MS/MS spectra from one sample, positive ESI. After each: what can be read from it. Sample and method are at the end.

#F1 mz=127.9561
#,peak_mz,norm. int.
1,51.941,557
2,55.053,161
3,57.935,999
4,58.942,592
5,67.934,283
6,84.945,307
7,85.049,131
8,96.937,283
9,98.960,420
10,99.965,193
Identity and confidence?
Reads as inorganic or metal-containing ion. Estimated probability 0.80.

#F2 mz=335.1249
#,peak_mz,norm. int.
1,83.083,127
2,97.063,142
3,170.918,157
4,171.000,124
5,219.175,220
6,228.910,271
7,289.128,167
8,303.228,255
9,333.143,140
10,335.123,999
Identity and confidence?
Best ion formula, uncertain: C19H20NaO4+. Much of the strong signal is not assigned to this ion.

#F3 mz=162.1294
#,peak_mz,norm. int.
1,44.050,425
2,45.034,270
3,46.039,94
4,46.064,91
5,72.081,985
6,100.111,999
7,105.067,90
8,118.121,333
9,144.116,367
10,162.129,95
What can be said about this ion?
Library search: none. No formula scored well. By mass alone: 100.111 C6H14N+, 72.081 C4H10N+, 44.050 C2H6N+.

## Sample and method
Sample origin: Homo sapiens
Acquired on: 6545 Q-TOF LC/MS
Study: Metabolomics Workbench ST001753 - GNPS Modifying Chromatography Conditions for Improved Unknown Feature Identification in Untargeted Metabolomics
Keywords: GNPS
